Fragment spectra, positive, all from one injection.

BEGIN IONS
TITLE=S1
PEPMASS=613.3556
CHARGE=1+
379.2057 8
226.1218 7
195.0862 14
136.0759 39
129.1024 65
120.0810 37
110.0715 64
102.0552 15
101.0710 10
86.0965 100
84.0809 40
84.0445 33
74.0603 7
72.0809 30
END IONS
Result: Likely formula C28H48N6O9 ([M+H]+, ion C28H49N6O9+). This scan alone may not settle the call. Confidence 0.73. The spectrum may be mixed. Eluted at 466 s. Collision energy 32.
Annotated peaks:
  72.0809: C4H10N+
  74.0603: C3H8NO+
  84.0445: C4H6NO+
  84.0809: C5H10N+
  86.0965: C5H12N+
  101.0710: C4H9N2O+
  102.0552: C4H8NO2+
  110.0715: C5H8N3+
  120.0810: C8H10N+
  129.1024: C6H13N2O+
  136.0759: C8H10NO+
  195.0862: C7H15O6+

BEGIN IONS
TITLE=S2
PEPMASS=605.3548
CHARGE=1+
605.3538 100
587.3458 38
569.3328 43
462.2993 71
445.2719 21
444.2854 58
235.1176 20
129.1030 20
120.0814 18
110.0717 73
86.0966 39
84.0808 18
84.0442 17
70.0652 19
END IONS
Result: Mass differences fit H2O to 587.3458, 2 H2O to 569.3328. Low-mass fragments fit 120.0814 C8H10N+, 110.0717 C5H8N3+, 86.0966 C5H12N+, 84.0808 C5H10N+, 84.0442 C4H6NO+, 70.0652 C4H8N+. Candidate ion formulas, none certain: C31H49N4O8+ (score 0.46, explains 93%). The spectrum may be mixed. Eluted at 469 s. Collision energy 32.

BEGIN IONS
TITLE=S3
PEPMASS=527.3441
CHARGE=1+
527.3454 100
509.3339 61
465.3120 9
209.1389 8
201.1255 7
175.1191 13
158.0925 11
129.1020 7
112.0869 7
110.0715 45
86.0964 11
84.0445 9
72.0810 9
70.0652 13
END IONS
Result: Ion formula probably C26H47N4O7+. Confidence 0.56. Eluted at 470 s. Collision energy 32.
Annotated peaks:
  70.0652: C4H8N+
  72.0810: C4H10N+
  84.0445: C4H6NO+
  86.0964: C5H12N+
  110.0715: C5H8N3+
  112.0869: C5H10N3+
  129.1020: C6H13N2O+
  158.0925: C6H12N3O2+
  175.1191: C6H15N4O2+
  201.1255: C12H15N3+•
  509.3339: C26H45N4O6+ (loss of H2O)
  527.3454: precursor

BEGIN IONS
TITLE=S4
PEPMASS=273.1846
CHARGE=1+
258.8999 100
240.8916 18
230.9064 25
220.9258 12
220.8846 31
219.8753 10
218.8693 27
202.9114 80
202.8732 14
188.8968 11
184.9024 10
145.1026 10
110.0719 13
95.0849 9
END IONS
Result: The ion is C18H25O2+. This scan alone may not settle the call. Some main peaks are unassigned, so the spectrum may be mixed. The spectrum may be mixed. Eluted at 456 s. Collision energy 32.

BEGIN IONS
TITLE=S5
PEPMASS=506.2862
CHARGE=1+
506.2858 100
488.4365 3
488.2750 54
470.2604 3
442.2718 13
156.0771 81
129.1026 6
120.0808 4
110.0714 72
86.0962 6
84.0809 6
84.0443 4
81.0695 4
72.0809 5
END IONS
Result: Likely formula C26H39N3O7 ([M+H]+, ion C26H40N3O7+). Confidence 0.78. Eluted at 458 s. Collision energy 32.
Annotated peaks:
  72.0809: C4H10N+
  81.0695: C6H9+
  84.0443: C4H6NO+
  84.0809: C5H10N+
  86.0962: C5H12N+
  110.0714: C5H8N3+
  120.0808: C8H10N+
  129.1026: C6H13N2O+
  156.0771: C6H10N3O2+
  442.2718: C25H36N3O4+ (loss of CH2O2 + H2O)
  488.2750: C26H38N3O6+ (loss of H2O)
  506.2858: precursor

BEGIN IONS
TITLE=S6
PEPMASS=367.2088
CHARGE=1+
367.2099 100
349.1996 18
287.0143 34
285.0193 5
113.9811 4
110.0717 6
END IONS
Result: The ion is C18H32NaO6+. This scan alone may not settle the call. Eluted at 456 s. Collision energy 32.

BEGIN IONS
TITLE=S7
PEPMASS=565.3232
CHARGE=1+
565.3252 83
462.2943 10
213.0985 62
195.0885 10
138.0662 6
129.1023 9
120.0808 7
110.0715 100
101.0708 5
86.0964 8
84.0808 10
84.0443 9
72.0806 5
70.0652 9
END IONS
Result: Low-mass fragments fit 138.0662 C6H8N3O+, 129.1023 C6H13N2O+, 120.0808 C8H10N+, 110.0715 C5H8N3+, 86.0964 C5H12N+, 84.0808 C5H10N+, 84.0443 C4H6NO+, 70.0652 C4H8N+. Candidate ion formulas, none certain: C28H45N4O8+ (score 0.22, explains 85%). Eluted at 458 s. Collision energy 32.

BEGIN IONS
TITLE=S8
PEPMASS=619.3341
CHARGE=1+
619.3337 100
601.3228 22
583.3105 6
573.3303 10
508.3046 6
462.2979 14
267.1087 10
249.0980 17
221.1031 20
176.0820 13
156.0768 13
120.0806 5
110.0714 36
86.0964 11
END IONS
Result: Mass differences fit H2O to 601.3228, CH2O2 to 573.3303. Candidate ion formulas, none certain: C31H47N4O9+ (score 0.54, explains 89%). The first would be C31H46N4O9 as [M+H]+. If C31H47N4O9+: peaks explained: 601.3228 C31H45N4O8+, 573.3303 C30H45N4O7+, 267.1087 C11H15N4O4+, 176.0820 C9H10N3O+, 156.0768 C6H10N3O2+, 120.0806 C8H10N+, 110.0714 C5H8N3+, 86.0964 C5H12N+. Eluted at 469 s. Collision energy 32.

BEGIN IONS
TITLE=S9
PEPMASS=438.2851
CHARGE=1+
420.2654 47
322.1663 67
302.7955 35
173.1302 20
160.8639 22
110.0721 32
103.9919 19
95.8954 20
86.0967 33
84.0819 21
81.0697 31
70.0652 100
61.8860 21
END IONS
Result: Ion formula probably C24H40NO6+. Confidence 0.70. The spectrum may be mixed. Eluted at 463 s. Collision energy 32.
Annotated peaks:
  70.0652: C4H8N+
  81.0697: C6H9+
  86.0967: C5H12N+
  322.1663: C17H24NO5+

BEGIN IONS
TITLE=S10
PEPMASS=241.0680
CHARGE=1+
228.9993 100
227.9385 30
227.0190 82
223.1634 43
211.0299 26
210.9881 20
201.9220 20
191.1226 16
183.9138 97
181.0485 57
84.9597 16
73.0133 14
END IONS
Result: The ion is C9H14NaO6+. Some main peaks are unassigned, so the spectrum may be mixed. Eluted at 454 s. Collision energy 32.

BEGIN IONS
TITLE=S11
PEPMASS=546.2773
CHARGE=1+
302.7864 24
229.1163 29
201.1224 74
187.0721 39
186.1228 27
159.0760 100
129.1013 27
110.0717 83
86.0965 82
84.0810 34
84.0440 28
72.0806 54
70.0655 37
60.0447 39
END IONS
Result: Likely formula C23H39N5O10 ([M+H]+, ion C23H40N5O10+). This scan alone may not settle the call. Confidence 0.91. Eluted at 469 s. Collision energy 32.
Annotated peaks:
  60.0447: C2H6NO+
  70.0655: C4H8N+
  72.0806: C4H10N+
  84.0440: C4H6NO+
  84.0810: C5H10N+
  86.0965: C5H12N+
  110.0717: C5H8N3+
  159.0760: C6H11N2O3+
  187.0721: C7H11N2O4+
  229.1163: C8H15N5O3+•

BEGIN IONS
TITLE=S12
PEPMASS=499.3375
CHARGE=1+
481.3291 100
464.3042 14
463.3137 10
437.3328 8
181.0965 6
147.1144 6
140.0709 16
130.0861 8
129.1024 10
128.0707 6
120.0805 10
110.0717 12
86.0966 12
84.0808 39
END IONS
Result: Ion formula probably C26H47N2O7+. Confidence 0.59. Eluted at 466 s. Collision energy 32.
Annotated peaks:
  84.0808: C5H10N+
  86.0966: C5H12N+
  120.0805: C8H10N+
  128.0707: C6H10NO2+
  129.1024: C6H13N2O+
  130.0861: C6H12NO2+
  140.0709: C7H10NO2+
  181.0965: C9H13N2O2+
  481.3291: C26H45N2O6+ (loss of H2O)

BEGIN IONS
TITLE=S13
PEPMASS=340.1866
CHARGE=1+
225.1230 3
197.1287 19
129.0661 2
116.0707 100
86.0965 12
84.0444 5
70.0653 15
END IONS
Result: [M+H]+ of C16H25N3O5; a weak lead is CCC(C)C(NC(=O)C1CCC(=O)N1)C(=O)N1CCCC1C(=O)O or something close to it. Confidence 0.60. Eluted at 471 s. Collision energy 32.
Chance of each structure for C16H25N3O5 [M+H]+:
  CCC(C)C(NC(=O)C1CCC(=O)N1)C(=O)N1CCCC1C(=O)O (60%)
  CC(C)CC(NC(=O)C1CCC(=O)N1)C(=O)N1CCCC1C(=O)O (11%)
  not listed (29%)
Annotated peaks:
  70.0653: C4H8N+
  84.0444: C4H6NO+
  86.0965: C5H12N+
  116.0707: C5H10NO2+
  197.1287: C10H17N2O2+

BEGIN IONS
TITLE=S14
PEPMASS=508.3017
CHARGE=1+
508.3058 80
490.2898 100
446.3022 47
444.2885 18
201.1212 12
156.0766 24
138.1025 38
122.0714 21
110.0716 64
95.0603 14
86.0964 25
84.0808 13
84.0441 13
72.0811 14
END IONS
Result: Candidate ion formulas, none certain: C26H42N3O7+ (score 0.77, explains 80%). The first would be C26H41N3O7 as [M+H]+. If C26H42N3O7+: peaks explained: 490.2898 C26H40N3O6+, 446.3022 C25H40N3O4+, 156.0766 C6H10N3O2+, 138.1025 C7H12N3+, 122.0714 C6H8N3+, 110.0716 C5H8N3+, 95.0603 C5H7N2+, 86.0964 C5H12N+, 84.0808 C5H10N+, 84.0441 C4H6NO+, 72.0811 C4H10N+. Eluted at 469 s. Collision energy 32.

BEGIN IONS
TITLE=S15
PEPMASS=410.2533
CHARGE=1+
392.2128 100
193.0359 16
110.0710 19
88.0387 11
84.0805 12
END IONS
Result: The ion is C22H36NO6+. This scan alone may not settle the call. Eluted at 455 s. Collision energy 32.

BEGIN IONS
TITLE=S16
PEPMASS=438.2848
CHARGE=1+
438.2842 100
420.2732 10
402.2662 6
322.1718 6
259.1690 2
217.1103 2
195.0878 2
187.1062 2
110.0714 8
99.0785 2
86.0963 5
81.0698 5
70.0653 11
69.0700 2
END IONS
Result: Ion formula probably C24H40NO6+. This scan alone may not settle the call. Confidence 0.69. Eluted at 458 s. Collision energy 32.
Annotated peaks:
  69.0700: C5H9+
  70.0653: C4H8N+
  81.0698: C6H9+
  86.0963: C5H12N+
  217.1103: C13H15NO2+•
  259.1690: C17H23O2+
  420.2732: C24H38NO5+ (loss of H2O)
  438.2842: precursor

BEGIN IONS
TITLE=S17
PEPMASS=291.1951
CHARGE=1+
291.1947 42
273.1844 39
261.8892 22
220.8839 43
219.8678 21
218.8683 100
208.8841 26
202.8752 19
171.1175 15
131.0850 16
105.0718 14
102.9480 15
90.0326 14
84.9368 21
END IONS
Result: The ion is C18H27O3+. This scan alone may not settle the call. Some main peaks are unassigned, so the spectrum may be mixed. Eluted at 456 s. Collision energy 32.

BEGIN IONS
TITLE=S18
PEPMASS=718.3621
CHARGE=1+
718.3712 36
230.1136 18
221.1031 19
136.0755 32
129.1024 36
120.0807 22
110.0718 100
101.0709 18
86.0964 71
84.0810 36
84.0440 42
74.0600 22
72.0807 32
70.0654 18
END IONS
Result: Likely formula C30H51N7O13 ([M+H]+, ion C30H52N7O13+). This scan alone may not settle the call. Confidence 0.91. Eluted at 461 s. Collision energy 32.
Annotated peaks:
  70.0654: C4H8N+
  72.0807: C4H10N+
  74.0600: C3H8NO+
  84.0440: C4H6NO+
  84.0810: C5H10N+
  86.0964: C5H12N+
  101.0709: C4H9N2O+
  110.0718: C5H8N3+
  120.0807: C8H10N+
  129.1024: C6H13N2O+
  136.0755: C8H10NO+
  230.1136: C9H16N3O4+

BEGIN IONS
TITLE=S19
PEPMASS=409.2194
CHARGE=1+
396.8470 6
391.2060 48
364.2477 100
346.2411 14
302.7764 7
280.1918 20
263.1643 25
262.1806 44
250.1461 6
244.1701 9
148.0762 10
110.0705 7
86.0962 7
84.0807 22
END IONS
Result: Low-mass fragments fit 86.0962 C5H12N+, 84.0807 C5H10N+. The spectrum may be mixed. Eluted at 456 s. Collision energy 32.

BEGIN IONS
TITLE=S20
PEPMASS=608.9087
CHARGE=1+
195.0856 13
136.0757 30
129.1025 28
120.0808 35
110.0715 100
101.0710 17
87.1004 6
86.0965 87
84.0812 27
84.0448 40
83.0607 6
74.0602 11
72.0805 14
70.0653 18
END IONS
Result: Low-mass fragments fit 136.0757 C8H10NO+, 129.1025 C6H13N2O+, 120.0808 C8H10N+, 110.0715 C5H8N3+, 101.0710 C4H9N2O+, 86.0965 C5H12N+, 84.0812 C5H10N+, 84.0448 C4H6NO+, 83.0607 C4H7N2+, 74.0602 C3H8NO+, 72.0805 C4H10N+, 70.0653 C4H8N+. The spectrum may be mixed. Eluted at 475 s. Collision energy 32.

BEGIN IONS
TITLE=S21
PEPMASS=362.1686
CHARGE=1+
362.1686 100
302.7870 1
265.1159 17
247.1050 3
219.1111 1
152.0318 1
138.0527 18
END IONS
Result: [M+Na]+ of C16H25N3O5; a weak lead is CC(C)CC(NC(=O)C1CCC(=O)N1)C(=O)N1CCCC1C(=O)O or something close to it. Confidence 0.50. Eluted at 471 s. Collision energy 32.
Chance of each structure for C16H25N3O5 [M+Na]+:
  CCC(C)C(NC(=O)C1CCC(=O)N1)C(=O)N1CCCC1C(=O)O (29%)
  CC(C)CC(NC(=O)C1CCC(=O)N1)C(=O)N1CCCC1C(=O)O (26%)
  not listed (45%)
Annotated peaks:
  138.0527: C5H9NNaO2+
  152.0318: C5H7NNaO3+
  219.1111: C10H16N2NaO2+
  247.1050: C11H16N2NaO3+
  265.1159: C11H18N2NaO4+ (loss of C5H7NO)
  362.1686: precursor

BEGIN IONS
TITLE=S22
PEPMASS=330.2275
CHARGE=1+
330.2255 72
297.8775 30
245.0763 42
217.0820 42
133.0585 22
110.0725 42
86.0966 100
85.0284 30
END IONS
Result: Low-mass fragments fit 86.0966 C5H12N+, 85.0284 C4H5O2+. Eluted at 460 s. Collision energy 32.

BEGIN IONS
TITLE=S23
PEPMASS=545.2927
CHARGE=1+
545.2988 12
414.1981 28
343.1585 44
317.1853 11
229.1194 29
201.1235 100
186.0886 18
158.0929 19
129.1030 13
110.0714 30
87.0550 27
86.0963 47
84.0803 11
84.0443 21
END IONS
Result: Likely formula C23H40N6O9 ([M+H]+, ion C23H41N6O9+). This scan alone may not settle the call. Confidence 0.92. The spectrum may be mixed. Eluted at 455 s. Collision energy 32.
Annotated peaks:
  84.0443: C4H6NO+
  84.0803: C5H10N+
  86.0963: C5H12N+
  87.0550: C3H7N2O+
  110.0714: C5H8N3+
  129.1030: C6H13N2O+
  158.0929: C6H12N3O2+
  201.1235: C9H17N2O3+
  317.1853: C18H25N2O3+
  414.1981: C17H28N5O7+
  545.2988: precursor

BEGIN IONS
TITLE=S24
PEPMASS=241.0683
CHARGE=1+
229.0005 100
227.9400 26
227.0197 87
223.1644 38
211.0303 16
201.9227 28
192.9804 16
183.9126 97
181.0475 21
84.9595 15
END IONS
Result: The ion is C9H14NaO6+. Some main peaks are unassigned, so the spectrum may be mixed. The spectrum may be mixed. Eluted at 460 s. Collision energy 32.

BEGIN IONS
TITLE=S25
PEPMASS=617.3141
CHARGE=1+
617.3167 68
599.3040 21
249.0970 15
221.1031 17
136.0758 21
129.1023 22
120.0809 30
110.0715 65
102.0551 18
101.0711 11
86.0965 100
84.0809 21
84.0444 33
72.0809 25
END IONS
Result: Likely formula C26H44N6O11 ([M+H]+, ion C26H45N6O11+). This scan alone may not settle the call. Confidence 0.91. The spectrum may be mixed. Eluted at 457 s. Collision energy 32.
Annotated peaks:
  72.0809: C4H10N+
  84.0444: C4H6NO+
  84.0809: C5H10N+
  86.0965: C5H12N+
  101.0711: C4H9N2O+
  102.0551: C4H8NO2+
  110.0715: C5H8N3+
  120.0809: C8H10N+
  129.1023: C6H13N2O+
  136.0758: C8H10NO+
  249.0970: C10H17O7+
  599.3040: C26H43N6O10+ (loss of H2O)
  617.3167: precursor

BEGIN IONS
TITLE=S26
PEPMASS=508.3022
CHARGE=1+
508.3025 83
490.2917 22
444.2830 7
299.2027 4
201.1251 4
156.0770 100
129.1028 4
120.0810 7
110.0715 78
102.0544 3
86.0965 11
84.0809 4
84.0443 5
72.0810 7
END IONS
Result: Ion formula probably C26H42N3O7+. Confidence 0.75. Eluted at 464 s. Collision energy 32.
Annotated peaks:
  72.0810: C4H10N+
  84.0443: C4H6NO+
  84.0809: C5H10N+
  86.0965: C5H12N+
  110.0715: C5H8N3+
  120.0810: C8H10N+
  156.0770: C6H10N3O2+
  490.2917: C26H40N3O6+ (loss of H2O)
  508.3025: precursor

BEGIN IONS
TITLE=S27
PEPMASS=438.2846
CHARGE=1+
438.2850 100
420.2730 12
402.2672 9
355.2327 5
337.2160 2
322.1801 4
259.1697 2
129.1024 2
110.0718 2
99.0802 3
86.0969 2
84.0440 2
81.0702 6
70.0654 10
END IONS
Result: Ion formula probably C24H40NO6+. This scan alone may not settle the call. Confidence 0.69. Eluted at 467 s. Collision energy 32.
Annotated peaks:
  70.0654: C4H8N+
  81.0702: C6H9+
  84.0440: C4H6NO+
  86.0969: C5H12N+
  99.0802: C6H11O+
  259.1697: C17H23O2+
  322.1801: C21H24NO2+
  337.2160: C23H29O2+
  438.2850: precursor

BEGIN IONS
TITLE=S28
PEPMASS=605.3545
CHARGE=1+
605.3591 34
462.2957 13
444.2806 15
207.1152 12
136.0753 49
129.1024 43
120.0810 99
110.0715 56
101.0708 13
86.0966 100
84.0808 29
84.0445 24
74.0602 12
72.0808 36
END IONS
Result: Ion formula probably C31H49N4O8+. Confidence 0.51. The spectrum may be mixed. Eluted at 460 s. Collision energy 32.
Annotated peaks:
  72.0808: C4H10N+
  74.0602: C3H8NO+
  84.0445: C4H6NO+
  84.0808: C5H10N+
  86.0966: C5H12N+
  101.0708: C4H9N2O+
  110.0715: C5H8N3+
  120.0810: C8H10N+
  129.1024: C6H13N2O+
  136.0753: C8H10NO+
  462.2957: C25H40N3O5+
  605.3591: precursor

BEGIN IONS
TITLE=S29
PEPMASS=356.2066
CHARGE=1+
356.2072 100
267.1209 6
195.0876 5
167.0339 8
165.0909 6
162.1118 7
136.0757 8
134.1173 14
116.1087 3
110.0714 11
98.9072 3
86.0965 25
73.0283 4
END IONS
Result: Low-mass fragments fit 136.0757 C8H10NO+, 134.1173 C6H16NO2+, 110.0714 C5H8N3+, 86.0965 C5H12N+, 73.0283 C3H5O2+. Eluted at 472 s. Collision energy 32.

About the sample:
Species: Homo sapiens
Acquired on: Thermo Q Exactive HF-X Orbitrap
Preparation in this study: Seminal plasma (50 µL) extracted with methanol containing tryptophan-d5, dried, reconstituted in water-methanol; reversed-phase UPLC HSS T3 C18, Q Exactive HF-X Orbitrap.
This injection: clinical group: normal semen quality; material: seminal plasma; birth outcome: Live birth; chromatography: Reversed phase; Acquity UPLC HSS T3 C18 (100 x 2.1mm, 1.8um); seminal quality: NSQ
Dataset: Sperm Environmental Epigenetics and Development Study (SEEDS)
